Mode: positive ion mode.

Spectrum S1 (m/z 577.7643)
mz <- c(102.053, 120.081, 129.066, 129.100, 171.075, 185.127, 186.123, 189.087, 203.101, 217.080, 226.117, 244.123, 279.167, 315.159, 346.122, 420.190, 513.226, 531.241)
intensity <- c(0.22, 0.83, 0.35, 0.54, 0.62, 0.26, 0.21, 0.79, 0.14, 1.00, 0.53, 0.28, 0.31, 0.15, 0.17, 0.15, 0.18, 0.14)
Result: Low-mass fragments fit 171.075 C7H11N2O3+, 120.081 C8H10N+. Often a marker: 120.081 (phenylalanine immonium); isomers are possible. Formula: undetermined. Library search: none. It comes off at 3.1 min.

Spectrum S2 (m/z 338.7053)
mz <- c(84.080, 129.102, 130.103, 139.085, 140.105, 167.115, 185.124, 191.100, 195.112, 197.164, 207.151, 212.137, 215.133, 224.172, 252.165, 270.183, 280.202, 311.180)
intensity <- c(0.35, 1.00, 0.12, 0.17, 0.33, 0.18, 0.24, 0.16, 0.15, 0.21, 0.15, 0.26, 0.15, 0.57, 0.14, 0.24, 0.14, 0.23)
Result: Low-mass fragments fit 129.102 C6H13N2O+, 84.080 C5H10N+. Often a marker: 84.080 (lysine or pipecolate immonium); isomers are possible. Formula: undetermined. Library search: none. It comes off at 3.1 min.

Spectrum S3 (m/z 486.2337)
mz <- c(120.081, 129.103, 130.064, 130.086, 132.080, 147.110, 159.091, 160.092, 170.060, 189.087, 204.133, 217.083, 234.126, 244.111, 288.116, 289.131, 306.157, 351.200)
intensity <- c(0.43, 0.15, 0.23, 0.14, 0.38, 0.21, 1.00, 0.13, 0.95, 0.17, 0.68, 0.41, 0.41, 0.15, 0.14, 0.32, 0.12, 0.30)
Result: Low-mass fragments fit 159.091 C10H11N2+, 132.080 C9H10N+, 130.086 C6H12NO2+, 120.081 C8H10N+. Often a marker: 159.091 (tryptophan immonium), 120.081 (phenylalanine immonium); isomers are possible. Formula: undetermined. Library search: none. It comes off at 3.5 min.

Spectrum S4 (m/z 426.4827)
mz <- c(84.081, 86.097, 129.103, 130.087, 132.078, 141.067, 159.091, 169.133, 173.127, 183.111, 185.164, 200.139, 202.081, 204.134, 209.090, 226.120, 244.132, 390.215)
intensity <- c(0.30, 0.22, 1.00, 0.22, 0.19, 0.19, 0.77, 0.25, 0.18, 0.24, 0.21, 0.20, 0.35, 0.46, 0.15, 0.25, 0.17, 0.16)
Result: Low-mass fragments fit 169.133 C9H17N2O+, 159.091 C10H11N2+, 84.081 C5H10N+. Often a marker: 159.091 (tryptophan immonium), 84.081 (lysine or pipecolate immonium); isomers are possible. Formula: undetermined. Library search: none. It comes off at 3.0 min.

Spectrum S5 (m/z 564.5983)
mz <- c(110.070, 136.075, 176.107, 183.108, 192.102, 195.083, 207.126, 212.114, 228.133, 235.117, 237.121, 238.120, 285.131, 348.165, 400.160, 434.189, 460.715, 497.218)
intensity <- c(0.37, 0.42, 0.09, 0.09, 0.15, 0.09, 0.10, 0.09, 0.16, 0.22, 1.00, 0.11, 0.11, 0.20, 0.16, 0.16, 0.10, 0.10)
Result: Low-mass fragments fit 110.070 C5H8N3+. Often a marker: 110.070 (histidine immonium); isomers are possible. Formula: undetermined. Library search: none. It comes off at 3.5 min.

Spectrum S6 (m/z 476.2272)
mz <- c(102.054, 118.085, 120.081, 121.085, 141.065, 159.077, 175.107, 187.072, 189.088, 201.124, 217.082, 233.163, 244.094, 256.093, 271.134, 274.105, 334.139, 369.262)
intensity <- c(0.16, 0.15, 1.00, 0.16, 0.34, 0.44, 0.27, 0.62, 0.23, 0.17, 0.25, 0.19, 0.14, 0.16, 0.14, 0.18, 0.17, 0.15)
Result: Low-mass fragments fit 141.065 C6H9N2O2+, 120.081 C8H10N+, 102.054 C4H8NO2+. Often a marker: 120.081 (phenylalanine immonium); isomers are possible. Formula: undetermined. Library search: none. It comes off at 3.3 min.

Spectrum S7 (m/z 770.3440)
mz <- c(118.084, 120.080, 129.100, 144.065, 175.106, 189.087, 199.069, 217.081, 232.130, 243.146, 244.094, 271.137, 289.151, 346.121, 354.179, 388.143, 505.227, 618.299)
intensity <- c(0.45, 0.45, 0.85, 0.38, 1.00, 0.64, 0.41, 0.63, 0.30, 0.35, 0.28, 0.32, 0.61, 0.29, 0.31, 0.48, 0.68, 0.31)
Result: Low-mass fragments fit 144.065 C6H10NO3+, 120.080 C8H10N+. Often a marker: 120.080 (phenylalanine immonium); isomers are possible. Formula: undetermined. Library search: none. It comes off at 3.2 min.

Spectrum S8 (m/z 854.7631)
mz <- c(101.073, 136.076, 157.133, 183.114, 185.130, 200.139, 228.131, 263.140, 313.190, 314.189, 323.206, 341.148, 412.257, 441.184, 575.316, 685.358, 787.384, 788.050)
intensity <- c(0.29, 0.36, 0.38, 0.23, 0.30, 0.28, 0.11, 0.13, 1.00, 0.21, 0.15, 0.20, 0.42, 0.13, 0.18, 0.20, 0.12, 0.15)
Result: Low-mass fragments fit 157.133 C8H17N2O+, 136.076 C8H10NO+. Often a marker: 136.076 (tyrosine immonium); isomers are possible. Formula: undetermined. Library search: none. It comes off at 3.3 min.

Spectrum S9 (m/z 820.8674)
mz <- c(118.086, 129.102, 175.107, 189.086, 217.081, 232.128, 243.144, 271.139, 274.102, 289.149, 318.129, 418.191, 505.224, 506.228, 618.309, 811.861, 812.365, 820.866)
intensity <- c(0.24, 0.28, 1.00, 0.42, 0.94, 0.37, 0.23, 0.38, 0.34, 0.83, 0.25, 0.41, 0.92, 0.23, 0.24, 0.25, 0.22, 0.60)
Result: Low-mass fragments fit 129.102 C6H13N2O+, 118.086 C5H12NO2+. Formula: undetermined. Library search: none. It comes off at 3.1 min.

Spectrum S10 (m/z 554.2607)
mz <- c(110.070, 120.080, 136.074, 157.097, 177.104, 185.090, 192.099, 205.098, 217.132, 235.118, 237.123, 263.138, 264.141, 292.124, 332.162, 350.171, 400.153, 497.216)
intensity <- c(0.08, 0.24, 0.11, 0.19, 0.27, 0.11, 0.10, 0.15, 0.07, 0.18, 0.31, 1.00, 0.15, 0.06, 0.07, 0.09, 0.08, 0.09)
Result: Best ion formula, uncertain: C28H36N5O7+. A better scan would help confirm this. It comes off at 3.6 min.
Peak formulas, by exact mass: 110.070: C5H8N3+; 120.080: C8H10N+; 136.074: C6H8N4+•; 157.097: C7H13N2O2+; 185.090: C6H11N5O2+•; 217.132: C13H17N2O+; 235.118: C11H15N4O2+; 237.123: C12H17N2O3+; 263.138: C14H19N2O3+; 292.124: C9H18N5O6+; 400.153: C25H22NO4+

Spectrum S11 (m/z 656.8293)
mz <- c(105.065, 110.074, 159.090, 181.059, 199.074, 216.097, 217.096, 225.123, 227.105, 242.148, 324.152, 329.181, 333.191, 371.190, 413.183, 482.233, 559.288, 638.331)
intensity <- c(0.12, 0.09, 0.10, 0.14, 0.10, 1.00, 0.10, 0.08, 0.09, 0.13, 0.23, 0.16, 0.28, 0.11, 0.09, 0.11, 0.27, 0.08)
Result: Low-mass fragments fit 105.065 C3H9N2O2+. Formula: undetermined. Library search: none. It comes off at 3.1 min.

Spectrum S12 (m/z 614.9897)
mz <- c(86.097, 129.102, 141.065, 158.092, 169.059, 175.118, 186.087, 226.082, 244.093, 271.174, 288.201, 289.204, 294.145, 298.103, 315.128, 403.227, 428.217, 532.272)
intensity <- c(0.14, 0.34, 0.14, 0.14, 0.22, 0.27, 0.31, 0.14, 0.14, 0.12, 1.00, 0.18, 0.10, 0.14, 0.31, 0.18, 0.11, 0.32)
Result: Low-mass fragments fit 169.059 C7H9N2O3+, 158.092 C6H12N3O2+, 141.065 C6H9N2O2+, 129.102 C6H13N2O+. Formula: undetermined. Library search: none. It comes off at 3.6 min.

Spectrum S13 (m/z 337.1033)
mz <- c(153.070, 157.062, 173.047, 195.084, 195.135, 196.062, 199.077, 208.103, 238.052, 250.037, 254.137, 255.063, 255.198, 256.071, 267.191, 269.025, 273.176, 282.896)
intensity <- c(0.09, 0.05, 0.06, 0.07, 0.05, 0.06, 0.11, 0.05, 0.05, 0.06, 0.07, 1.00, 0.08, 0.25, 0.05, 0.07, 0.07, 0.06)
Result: Best ion formula, uncertain: C18H18NaO5+. It comes off at 3.4 min.
Peak formulas, by exact mass: 153.070: C12H9+; 157.062: C9H10NaO+; 255.063: C13H12NaO4+ loss of C5H6O; 256.071: C13H13NaO4+•

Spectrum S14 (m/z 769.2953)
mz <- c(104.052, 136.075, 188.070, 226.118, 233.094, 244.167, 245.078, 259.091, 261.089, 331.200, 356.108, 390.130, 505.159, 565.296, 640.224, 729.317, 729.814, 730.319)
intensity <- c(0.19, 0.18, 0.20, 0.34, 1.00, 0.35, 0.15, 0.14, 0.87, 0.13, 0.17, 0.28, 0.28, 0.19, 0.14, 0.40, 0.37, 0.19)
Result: Formula: undetermined. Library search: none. It comes off at 3.1 min.

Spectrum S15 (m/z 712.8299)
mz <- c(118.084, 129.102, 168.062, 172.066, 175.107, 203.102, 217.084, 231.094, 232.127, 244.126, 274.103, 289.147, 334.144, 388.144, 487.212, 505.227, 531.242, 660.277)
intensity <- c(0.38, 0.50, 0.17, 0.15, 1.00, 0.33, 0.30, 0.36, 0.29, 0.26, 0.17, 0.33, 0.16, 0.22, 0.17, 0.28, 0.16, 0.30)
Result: Low-mass fragments fit 129.102 C6H13N2O+. Formula: undetermined. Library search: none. It comes off at 3.1 min.

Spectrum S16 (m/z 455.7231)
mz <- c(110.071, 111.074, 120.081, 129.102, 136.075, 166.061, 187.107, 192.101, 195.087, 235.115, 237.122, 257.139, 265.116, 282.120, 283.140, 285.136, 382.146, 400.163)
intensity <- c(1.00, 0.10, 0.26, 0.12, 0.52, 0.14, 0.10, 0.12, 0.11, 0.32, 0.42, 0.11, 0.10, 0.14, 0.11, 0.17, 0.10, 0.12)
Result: Low-mass fragments fit 129.102 C6H13N2O+, 120.081 C8H10N+, 110.071 C5H8N3+. Often a marker: 120.081 (phenylalanine immonium), 110.071 (histidine immonium); isomers are possible. Formula: undetermined. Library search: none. It comes off at 3.4 min.

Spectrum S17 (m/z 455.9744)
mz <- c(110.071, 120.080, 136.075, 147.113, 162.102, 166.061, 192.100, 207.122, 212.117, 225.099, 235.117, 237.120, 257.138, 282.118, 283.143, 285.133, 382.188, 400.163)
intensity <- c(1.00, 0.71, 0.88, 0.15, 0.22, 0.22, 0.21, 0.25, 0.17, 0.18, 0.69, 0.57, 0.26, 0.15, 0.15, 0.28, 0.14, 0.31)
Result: Low-mass fragments fit 162.102 C9H12N3+, 120.080 C8H10N+. Often a marker: 120.080 (phenylalanine immonium); isomers are possible. Formula: undetermined. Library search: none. It comes off at 3.4 min.

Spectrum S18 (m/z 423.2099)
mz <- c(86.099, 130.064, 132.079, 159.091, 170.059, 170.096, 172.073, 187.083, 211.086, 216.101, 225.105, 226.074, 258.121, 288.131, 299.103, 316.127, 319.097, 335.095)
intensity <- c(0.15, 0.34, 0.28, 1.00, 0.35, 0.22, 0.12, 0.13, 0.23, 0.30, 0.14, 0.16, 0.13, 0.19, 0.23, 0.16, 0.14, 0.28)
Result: Low-mass fragments fit 170.096 C12H12N+, 159.091 C10H11N2+, 130.064 C9H8N+. Often a marker: 159.091 (tryptophan immonium), 130.064 (indole methylene); isomers are possible. Formula: undetermined. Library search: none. It comes off at 3.6 min.

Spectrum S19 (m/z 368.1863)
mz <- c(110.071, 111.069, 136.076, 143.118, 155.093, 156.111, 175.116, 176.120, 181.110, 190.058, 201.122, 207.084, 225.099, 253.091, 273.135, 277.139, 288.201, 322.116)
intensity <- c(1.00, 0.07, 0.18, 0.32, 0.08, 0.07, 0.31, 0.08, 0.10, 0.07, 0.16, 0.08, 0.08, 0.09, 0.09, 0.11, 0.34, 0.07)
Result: Low-mass fragments fit 143.118 C7H15N2O+. Formula: undetermined. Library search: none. It comes off at 3.1 min.

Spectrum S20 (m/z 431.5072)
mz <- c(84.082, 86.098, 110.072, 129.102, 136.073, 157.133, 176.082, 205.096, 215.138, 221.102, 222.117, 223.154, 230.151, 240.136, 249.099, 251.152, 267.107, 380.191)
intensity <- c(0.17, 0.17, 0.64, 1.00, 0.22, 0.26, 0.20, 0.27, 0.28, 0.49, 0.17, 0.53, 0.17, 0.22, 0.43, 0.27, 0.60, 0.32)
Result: Low-mass fragments fit 157.133 C8H17N2O+, 129.102 C6H13N2O+. Formula: undetermined. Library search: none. It comes off at 3.2 min.

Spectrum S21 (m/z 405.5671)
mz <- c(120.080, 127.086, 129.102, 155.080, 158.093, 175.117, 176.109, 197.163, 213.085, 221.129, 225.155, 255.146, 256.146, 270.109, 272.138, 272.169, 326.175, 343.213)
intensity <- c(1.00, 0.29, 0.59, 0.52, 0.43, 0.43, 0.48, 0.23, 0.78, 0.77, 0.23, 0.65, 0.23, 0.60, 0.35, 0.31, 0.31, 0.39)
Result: Low-mass fragments fit 129.102 C6H13N2O+, 120.080 C8H10N+. Often a marker: 120.080 (phenylalanine immonium); isomers are possible. Formula: undetermined. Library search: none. It comes off at 3.3 min.

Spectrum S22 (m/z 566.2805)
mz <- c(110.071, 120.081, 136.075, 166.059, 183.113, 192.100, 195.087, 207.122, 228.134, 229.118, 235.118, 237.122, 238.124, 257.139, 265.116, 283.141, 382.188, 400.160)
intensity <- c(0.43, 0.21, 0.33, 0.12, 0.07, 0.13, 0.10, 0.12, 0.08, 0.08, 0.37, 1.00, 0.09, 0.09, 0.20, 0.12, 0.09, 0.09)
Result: Low-mass fragments fit 136.075 C8H10NO+, 120.081 C8H10N+. Often a marker: 136.075 (tyrosine immonium), 120.081 (phenylalanine immonium); isomers are possible. Formula: undetermined. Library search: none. It comes off at 3.5 min.

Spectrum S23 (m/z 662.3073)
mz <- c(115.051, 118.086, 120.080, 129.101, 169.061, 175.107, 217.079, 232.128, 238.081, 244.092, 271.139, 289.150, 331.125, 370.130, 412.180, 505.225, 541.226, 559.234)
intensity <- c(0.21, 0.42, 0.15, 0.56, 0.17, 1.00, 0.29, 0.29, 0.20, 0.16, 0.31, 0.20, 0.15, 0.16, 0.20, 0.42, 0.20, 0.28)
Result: Low-mass fragments fit 120.080 C8H10N+, 118.086 C5H12NO2+. Formula: undetermined. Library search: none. It comes off at 3.1 min.

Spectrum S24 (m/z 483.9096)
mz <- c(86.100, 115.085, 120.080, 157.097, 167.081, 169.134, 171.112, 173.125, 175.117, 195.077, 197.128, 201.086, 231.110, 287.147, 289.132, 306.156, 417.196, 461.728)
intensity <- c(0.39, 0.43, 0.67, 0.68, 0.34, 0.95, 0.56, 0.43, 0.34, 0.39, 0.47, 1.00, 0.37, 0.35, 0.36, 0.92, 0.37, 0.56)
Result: Low-mass fragments fit 169.134 C9H17N2O+, 157.097 C7H13N2O2+, 120.080 C8H10N+. Often a marker: 120.080 (phenylalanine immonium); isomers are possible. Formula: undetermined. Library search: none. It comes off at 3.4 min.

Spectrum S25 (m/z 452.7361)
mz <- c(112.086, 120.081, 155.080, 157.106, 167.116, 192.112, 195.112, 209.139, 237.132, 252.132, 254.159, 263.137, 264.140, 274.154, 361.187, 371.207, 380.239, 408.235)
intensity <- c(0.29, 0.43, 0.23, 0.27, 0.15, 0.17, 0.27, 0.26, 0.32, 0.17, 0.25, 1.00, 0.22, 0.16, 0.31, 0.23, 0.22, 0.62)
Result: Low-mass fragments fit 120.081 C8H10N+, 112.086 C5H10N3+. Often a marker: 120.081 (phenylalanine immonium); isomers are possible. Formula: undetermined. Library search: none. It comes off at 3.5 min.

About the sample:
Sample origin: Mus musculus
Instrument: impact
Extract: methanol-water (1:1)
Method: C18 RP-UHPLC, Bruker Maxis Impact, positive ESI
Material: caecum tissue
Health: colorectal cancer
Title: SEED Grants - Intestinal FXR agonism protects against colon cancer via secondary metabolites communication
Tags: SEED Grants, Mouse, GNPS, Metabolomics
